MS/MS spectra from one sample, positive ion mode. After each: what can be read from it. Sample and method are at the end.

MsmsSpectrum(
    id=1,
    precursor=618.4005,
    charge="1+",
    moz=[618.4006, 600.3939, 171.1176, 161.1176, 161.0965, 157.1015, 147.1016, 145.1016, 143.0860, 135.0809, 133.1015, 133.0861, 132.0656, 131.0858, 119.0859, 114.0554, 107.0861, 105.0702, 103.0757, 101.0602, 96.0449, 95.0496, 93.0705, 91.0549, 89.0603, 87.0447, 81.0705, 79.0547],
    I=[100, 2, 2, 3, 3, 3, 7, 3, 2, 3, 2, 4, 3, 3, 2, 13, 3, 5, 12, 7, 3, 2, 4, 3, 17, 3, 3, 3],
    ion=["C35H56NO8+ precursor", "", "C13H15+", "C8H17O3+", "C11H13O+", "C12H13+", "C7H15O3+", "C11H13+", "C11H11+", "C9H11O+", "C10H13+", "", "C5H10NO3+", "C10H11+", "C9H11+", "C5H8NO2+", "C8H11+", "C8H9+", "C5H11O2+", "C5H9O2+", "C5H6NO+", "C6H7O+", "C7H9+", "C7H7+", "", "C4H7O2+", "C6H9+", "C6H7+"]
)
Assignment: Ion formula probably C35H56NO8+. Confidence 0.76. Eluted at 7.2 min.

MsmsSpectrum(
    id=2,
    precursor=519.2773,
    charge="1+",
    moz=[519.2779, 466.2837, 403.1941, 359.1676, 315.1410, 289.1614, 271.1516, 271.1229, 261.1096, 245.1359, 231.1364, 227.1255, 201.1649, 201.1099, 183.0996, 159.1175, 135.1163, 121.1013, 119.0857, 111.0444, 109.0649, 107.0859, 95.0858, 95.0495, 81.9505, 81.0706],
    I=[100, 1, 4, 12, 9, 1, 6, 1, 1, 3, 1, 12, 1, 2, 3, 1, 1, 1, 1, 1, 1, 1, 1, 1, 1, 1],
    ion=["C23H44NaO11+ precursor", "", "C17H32NaO9+", "C15H28NaO8+", "", "", "C12H24NaO5+", "", "", "C10H22NaO5+", "", "C10H20NaO4+", "C15H21+", "C8H18NaO4+", "C8H16NaO3+", "C12H15+", "", "C9H13+", "C9H11+", "C6H7O2+", "C7H9O+", "C8H11+", "C7H11+", "C6H7O+", "", "C6H9+"]
)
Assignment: Likely formula C23H44O11 ([M+Na]+, ion C23H44NaO11+). This ion alone may not settle the call. Confidence 0.89. Eluted at 7.6 min.

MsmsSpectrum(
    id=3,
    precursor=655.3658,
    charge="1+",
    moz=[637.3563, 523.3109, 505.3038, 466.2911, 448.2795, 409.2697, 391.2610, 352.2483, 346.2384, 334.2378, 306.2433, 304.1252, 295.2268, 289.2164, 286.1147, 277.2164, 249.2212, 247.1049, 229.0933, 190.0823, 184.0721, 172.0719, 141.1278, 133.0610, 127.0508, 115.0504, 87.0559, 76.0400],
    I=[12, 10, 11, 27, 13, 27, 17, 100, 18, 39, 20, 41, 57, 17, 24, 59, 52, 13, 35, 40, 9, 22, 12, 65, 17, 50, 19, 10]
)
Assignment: Neutral losses: H2O to 637.3563. By mass alone: 172.0719 C6H10N3O3+, 141.1278 C9H17O+, 127.0508 C5H7N2O2+, 115.0504 C4H7N2O2+, 87.0559 C3H7N2O+, 76.0400 C2H6NO2+. Eluted at 8.4 min.

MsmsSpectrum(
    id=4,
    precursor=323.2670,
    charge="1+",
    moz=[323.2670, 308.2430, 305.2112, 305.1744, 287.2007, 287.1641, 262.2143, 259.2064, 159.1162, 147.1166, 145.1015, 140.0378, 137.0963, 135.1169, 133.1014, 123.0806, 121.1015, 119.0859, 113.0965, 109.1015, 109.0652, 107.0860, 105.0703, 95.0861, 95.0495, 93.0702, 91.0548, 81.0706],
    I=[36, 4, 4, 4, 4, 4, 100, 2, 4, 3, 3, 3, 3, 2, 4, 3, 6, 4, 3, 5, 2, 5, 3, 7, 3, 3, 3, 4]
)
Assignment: By mass alone: 121.1015 C9H13+, 107.0860 C8H11+, 95.0861 C7H11+. Eluted at 8.8 min.

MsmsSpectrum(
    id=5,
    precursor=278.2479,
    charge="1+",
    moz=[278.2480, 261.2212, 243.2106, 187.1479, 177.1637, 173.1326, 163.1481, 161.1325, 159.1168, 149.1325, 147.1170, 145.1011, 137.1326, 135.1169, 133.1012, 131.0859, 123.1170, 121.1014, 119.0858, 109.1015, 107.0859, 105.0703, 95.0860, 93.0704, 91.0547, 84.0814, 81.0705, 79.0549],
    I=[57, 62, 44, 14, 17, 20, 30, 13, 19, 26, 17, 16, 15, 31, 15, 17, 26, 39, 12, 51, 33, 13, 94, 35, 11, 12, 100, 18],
    ion=["C18H32NO+ precursor", "C18H29O+", "C18H27+", "", "C13H21+", "", "C12H19+", "C12H17+", "", "C11H17+", "C11H15+", "C11H13+", "C10H17+", "C10H15+", "C10H13+", "C10H11+", "C9H15+", "C9H13+", "C9H11+", "C8H13+", "C8H11+", "C8H9+", "C7H11+", "C7H9+", "C7H7+", "C5H10N+", "C6H9+", "C6H7+"]
)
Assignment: Probably FA 18:3 amide, C18H31NO, as [M+H]+. Confidence 0.78. Eluted at 9.7 min.

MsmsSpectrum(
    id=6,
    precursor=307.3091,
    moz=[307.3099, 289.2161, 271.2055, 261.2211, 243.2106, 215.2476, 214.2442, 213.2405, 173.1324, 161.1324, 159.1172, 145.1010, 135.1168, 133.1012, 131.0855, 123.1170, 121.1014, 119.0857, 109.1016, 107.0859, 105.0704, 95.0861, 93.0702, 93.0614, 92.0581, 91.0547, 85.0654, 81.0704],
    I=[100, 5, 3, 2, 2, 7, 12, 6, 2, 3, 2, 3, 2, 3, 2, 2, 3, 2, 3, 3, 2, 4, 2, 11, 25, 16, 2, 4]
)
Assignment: By mass alone: 135.1168 C10H15+, 123.1170 C9H15+, 121.1014 C9H13+, 107.0859 C8H11+, 105.0704 C8H9+, 95.0861 C7H11+, 93.0702 C7H9+, 91.0547 C7H7+, 85.0654 C5H9O+, 81.0704 C6H9+. Commonly read as 91.0547 (benzyl or tropylium), though other structures fit. Eluted at 10.0 min.

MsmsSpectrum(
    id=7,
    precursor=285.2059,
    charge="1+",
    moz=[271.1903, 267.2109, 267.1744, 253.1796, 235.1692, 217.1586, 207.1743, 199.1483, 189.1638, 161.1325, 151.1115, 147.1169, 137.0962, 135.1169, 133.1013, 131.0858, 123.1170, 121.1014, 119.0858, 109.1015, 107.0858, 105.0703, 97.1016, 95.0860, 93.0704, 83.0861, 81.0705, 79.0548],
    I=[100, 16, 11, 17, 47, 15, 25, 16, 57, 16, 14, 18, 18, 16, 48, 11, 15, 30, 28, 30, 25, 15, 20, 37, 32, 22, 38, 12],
    ion=["C15H27O4+", "", "", "", "C15H23O2+", "C15H21O+", "C14H23O+", "C15H19+", "C14H21+", "", "C10H15O+", "C11H15+", "C9H13O+", "C10H15+", "C10H13+", "C10H11+", "C9H15+", "C9H13+", "C9H11+", "C8H13+", "C8H11+", "C8H9+", "C7H13+", "C7H11+", "C7H9+", "C6H11+", "C6H9+", "C6H7+"]
)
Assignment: Likely formula C16H28O4 ([M+H]+, ion C16H29O4+). Confidence 0.70. Eluted at 10.1 min.

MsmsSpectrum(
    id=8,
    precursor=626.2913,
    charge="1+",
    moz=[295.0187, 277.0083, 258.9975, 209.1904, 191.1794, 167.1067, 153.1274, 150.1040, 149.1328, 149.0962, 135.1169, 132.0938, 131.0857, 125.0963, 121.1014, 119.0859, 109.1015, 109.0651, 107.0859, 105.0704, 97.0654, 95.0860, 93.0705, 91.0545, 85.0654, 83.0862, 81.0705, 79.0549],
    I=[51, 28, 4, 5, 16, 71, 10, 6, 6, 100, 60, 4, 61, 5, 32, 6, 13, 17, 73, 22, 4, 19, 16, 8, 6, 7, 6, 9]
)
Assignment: Ranked ion formulas (unconfirmed): C29H44N3O12+ 0.14. By mass alone: 149.1328 C11H17+, 135.1169 C10H15+, 131.0857 C10H11+, 125.0963 C8H13O+, 121.1014 C9H13+, 119.0859 C9H11+, 109.1015 C8H13+, 109.0651 C7H9O+, 107.0859 C8H11+, 105.0704 C8H9+, 95.0860 C7H11+, 93.0705 C7H9+, 91.0545 C7H7+, 85.0654 C5H9O+, 83.0862 C6H11+, 81.0705 C6H9+, 79.0549 C6H7+. Eluted at 11.0 min.

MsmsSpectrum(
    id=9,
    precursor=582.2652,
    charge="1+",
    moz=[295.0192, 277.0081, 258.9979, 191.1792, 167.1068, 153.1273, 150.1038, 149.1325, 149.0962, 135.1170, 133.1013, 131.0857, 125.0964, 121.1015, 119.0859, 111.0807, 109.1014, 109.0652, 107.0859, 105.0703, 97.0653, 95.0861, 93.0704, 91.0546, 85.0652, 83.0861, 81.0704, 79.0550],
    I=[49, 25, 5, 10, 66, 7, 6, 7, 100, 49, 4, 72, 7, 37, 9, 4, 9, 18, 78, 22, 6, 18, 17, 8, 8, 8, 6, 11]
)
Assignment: By mass alone: 149.1325 C11H17+, 149.0962 C10H13O+, 135.1170 C10H15+, 131.0857 C10H11+, 125.0964 C8H13O+, 121.1015 C9H13+, 119.0859 C9H11+, 109.1014 C8H13+, 109.0652 C7H9O+, 107.0859 C8H11+, 105.0703 C8H9+, 97.0653 C6H9O+, 95.0861 C7H11+, 93.0704 C7H9+, 91.0546 C7H7+, 85.0652 C5H9O+, 83.0861 C6H11+, 81.0704 C6H9+, 79.0550 C6H7+. Eluted at 11.0 min.

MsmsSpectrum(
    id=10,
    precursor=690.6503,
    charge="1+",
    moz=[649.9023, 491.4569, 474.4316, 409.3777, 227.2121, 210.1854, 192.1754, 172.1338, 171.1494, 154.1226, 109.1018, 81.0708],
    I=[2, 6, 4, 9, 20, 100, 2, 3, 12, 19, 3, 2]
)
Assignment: Ranked ion formulas (unconfirmed): C43H84N3O3+ 0.52. If right, neutral C43H83N3O3, [M+H]+. Assuming C43H84N3O3+: fragments: 491.4569 C31H59N2O2+, 474.4316 C31H56NO2+, 227.2121 C13H27N2O+, 210.1854 C13H24NO+, 171.1494 C9H19N2O+, 154.1226 C9H16NO+. Eluted at 12.3 min.

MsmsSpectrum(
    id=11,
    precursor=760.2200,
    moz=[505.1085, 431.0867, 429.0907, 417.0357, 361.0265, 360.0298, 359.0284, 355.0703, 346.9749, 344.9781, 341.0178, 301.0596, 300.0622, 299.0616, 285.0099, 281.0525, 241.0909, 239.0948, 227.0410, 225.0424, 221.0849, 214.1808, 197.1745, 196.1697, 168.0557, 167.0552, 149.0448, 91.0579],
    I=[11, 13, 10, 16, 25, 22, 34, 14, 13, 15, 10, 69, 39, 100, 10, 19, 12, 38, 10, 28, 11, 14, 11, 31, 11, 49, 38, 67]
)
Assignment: By mass alone: 149.0448 C5H9O5+. Eluted at 12.8 min.

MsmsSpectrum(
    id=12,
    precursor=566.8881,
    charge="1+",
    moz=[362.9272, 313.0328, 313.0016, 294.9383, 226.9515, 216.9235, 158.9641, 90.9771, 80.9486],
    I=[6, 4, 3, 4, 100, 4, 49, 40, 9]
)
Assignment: Reads as inorganic or metal-containing ion. Confidence 0.80. Eluted at 13.1 min.

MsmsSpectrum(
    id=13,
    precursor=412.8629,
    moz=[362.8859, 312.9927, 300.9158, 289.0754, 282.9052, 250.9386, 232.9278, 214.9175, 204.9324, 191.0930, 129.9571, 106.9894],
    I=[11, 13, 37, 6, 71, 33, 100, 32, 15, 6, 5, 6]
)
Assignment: Reads as inorganic or metal-containing ion. Confidence 0.80. Eluted at 13.2 min.

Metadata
Source given for the study: environmental samples
Mass spectrometer: Q Exactive
Preparation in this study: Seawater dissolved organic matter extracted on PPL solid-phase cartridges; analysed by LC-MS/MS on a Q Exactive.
Sample metadata: material: seawater dissolved organic matter (PPL extract); setting: coastal survey (MBHUI); extract: PPL solid phase extraction
Study: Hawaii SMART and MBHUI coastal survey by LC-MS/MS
Tags: DOM, Hawaii, Non-targeted LC-MS/MS
